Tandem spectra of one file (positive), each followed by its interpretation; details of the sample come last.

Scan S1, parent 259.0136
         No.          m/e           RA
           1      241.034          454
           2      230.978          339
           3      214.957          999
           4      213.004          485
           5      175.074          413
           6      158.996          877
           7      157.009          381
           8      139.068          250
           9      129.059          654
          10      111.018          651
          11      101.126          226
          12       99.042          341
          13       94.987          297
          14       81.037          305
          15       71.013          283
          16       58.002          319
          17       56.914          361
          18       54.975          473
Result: Unknown. Elutes at 4.6 min.

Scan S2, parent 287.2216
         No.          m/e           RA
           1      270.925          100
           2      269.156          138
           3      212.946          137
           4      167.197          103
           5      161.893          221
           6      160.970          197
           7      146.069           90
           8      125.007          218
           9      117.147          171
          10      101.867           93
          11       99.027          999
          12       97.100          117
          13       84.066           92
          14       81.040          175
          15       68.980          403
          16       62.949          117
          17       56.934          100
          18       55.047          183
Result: Ion formula probably C16H31O4+. Much of the strong signal is not assigned to this ion. Elutes at 4.6 min.

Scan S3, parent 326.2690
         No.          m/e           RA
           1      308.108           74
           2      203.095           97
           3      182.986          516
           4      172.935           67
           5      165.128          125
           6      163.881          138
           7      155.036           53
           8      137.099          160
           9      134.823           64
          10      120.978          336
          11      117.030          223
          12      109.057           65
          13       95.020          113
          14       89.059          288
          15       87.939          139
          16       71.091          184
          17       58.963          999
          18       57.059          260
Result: Ion formula probably C19H36NO3+. Much of the strong signal is not assigned to this ion. Elutes at 4.6 min.

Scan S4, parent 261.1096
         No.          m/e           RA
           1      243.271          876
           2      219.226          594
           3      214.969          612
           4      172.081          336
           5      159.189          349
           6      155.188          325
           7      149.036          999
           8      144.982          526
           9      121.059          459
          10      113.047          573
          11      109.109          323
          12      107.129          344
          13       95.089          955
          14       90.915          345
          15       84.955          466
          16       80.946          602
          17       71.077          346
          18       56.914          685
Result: Ion formula probably C13H18NaO4+. Much of the strong signal is not assigned to this ion. Elutes at 4.6 min.

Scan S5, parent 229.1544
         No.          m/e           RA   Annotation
           1      211.025           65
           2      159.114           72
           3      151.032          162
           4      123.021           88
           5      115.060          122
           6      114.068          140
           7      111.008           63    C5H3O3+
           8      108.060          333
           9      105.102           97  C4H13N2O+
          10      100.923           77
          11      100.112          999    C6H14N+
          12       99.088           56
          13       92.963           69
          14       88.096          108
          15       82.963          128
          16       69.008          369    C2HN2O+
          17       56.894           54
          18       54.998          174
Result: Ion formula probably C11H21N2O3+. Elutes at 4.6 min.

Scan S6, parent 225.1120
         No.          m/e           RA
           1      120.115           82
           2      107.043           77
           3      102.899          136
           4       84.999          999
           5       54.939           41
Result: Composition C12H17O4+; not identified further. This scan alone may not settle the call. Much of the strong signal is not assigned to this ion. Elutes at 4.6 min.

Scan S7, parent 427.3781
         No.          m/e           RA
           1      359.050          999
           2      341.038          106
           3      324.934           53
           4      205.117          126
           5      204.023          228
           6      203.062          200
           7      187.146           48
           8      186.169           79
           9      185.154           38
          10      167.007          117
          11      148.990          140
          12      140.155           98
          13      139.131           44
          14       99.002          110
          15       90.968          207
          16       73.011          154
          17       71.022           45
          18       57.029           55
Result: Ion formula probably C26H51O4+. Much of the strong signal is not assigned to this ion. Elutes at 4.6 min.

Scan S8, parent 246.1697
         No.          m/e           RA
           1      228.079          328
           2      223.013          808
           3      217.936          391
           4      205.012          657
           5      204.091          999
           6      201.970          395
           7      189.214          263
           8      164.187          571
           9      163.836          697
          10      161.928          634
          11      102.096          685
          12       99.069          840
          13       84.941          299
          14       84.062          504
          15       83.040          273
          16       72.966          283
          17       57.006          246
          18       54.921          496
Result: Ion formula probably C12H24NO4+. Much of the strong signal is not assigned to this ion. Elutes at 4.6 min.

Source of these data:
Species: Homo sapiens
Mass spectrometer: Orbitrap Eclipse
Method: MS/MS in quadrupole linear ion trap
Material: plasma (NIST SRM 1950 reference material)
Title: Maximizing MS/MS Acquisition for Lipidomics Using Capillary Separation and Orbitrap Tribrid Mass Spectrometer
